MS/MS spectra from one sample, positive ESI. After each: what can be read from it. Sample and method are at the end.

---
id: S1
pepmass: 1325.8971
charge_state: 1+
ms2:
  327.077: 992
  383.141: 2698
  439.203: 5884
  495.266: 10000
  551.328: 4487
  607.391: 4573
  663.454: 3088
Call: Likely Tris(2,4-di-tert-butylphenyl)phosphate, CC(C)(C)c1ccc(OP(=O)(Oc2ccc(C(C)(C)C)cc2C(C)(C)C)Oc2ccc(C(C)(C)C)cc2C(C)(C)C)c(C(C)(C)C)c1 (C42H63O4P, [2M+H]+). Another ion of the same compound would help confirm this. (p = 0.74). Observed at 5.8 min.

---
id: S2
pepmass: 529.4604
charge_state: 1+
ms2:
  85.101: 1231  # C6H13+
  97.101: 655  # C7H13+
  107.049: 986  # C7H7O+
  149.060: 1354  # C9H9O2+
  163.112: 812  # C11H15O+
  167.070: 543  # C9H11O3+
  179.107: 1302  # C11H15O2+
  219.175: 8384  # C15H23O+
  233.190: 1183  # C16H25O+
  235.169: 10000  # C15H23O2+
  487.451: 2908  # C33H59O2+ loss of C2H2O
  529.462: 5830  # C35H61O3+ precursor
Call: Tentative composition C35H61O3+. (p = 0.69). Observed at 5.8 min.
Possible structures (probability): CCCCCCCCCCCCCCCCCCOC(=O)CC(O)c1cc(C(C)(C)C)c(O)c(C(C)(C)C)c1 as [M+H-H2O]+, p=30% | CCCCCCCCCCCCCCCCCCOC(=O)C=Cc1cc(C(C)(C)C)c(O)c(C(C)(C)C)c1 as [M+H]+, p=12% | something else, p=58%

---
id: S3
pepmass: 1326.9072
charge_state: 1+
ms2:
  327.078: 1288
  328.082: 375
  383.141: 3264  # C29H19O+
  384.144: 1376
  439.203: 5708  # C33H27O+
  440.207: 2595
  495.266: 10000  # C37H35O+
  496.269: 5713  # C29H38NO6+
  551.329: 4514
  552.332: 3328
  607.392: 4590
  608.395: 3799
  663.455: 3140
  664.458: 2964
Call: C72H128NO20+; most likely C36H62O10 as [2M+NH4]+. No structure assigned. Another ion of the same compound would help confirm this. (p = 0.79). Observed at 5.9 min.

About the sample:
MS platform: Q-Exactive
Study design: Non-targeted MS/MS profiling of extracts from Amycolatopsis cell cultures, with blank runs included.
Run type: blank
Method: Q-Exactive LC-MS/MS
Project: Amycolatopsis Extracts
Accession: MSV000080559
